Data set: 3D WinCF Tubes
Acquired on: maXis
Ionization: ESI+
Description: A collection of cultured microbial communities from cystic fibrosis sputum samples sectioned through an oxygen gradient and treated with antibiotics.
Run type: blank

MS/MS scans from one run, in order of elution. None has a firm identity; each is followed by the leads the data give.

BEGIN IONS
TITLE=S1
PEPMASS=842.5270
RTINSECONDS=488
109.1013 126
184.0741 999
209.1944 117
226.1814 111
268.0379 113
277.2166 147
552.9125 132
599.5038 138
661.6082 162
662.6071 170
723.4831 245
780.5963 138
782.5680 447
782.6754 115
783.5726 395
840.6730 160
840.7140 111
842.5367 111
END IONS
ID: Small ions: 109.1013 C8H13+.

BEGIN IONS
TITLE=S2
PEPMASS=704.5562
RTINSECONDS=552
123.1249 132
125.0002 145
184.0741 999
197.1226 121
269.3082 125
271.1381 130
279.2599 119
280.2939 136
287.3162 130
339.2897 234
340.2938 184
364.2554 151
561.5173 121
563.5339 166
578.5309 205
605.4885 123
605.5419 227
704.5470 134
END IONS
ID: Ion formula probably C39H79NO7P+. Class: Glycerophospholipids. Confidence 0.64.
Assigned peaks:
- 125.0002: C2H6O4P+
- 339.2897: C21H39O3+
- 563.5339: C37H71O3+ loss of C2H8NO4P
- 605.4885: C34H70O6P+ loss of C5H9NO

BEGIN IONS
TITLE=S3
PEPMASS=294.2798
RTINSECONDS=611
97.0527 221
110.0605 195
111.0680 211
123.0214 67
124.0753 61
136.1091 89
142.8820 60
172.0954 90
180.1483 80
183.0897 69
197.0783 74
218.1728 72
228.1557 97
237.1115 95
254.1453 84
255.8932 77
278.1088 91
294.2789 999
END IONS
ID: Small ions: 110.0605 C6H8NO+. Candidate ion formulas, none certain: C19H36NO+ (score 0.27, explains 35%).

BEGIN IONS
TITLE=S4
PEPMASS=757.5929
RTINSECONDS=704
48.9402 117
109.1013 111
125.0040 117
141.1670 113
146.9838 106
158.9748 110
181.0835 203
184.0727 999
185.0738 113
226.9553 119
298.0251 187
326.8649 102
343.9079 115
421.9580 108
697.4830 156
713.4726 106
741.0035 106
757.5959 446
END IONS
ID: Small ions: 109.1013 C8H13+.

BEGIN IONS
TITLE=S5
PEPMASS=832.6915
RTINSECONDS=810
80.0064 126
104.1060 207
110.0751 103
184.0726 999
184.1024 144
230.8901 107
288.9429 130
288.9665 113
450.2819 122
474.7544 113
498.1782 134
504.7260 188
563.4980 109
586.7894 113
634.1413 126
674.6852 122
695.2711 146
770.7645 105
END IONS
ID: Ion formula probably C47H96N2O7P+. The selected precursor is its M+1 isotope peak.
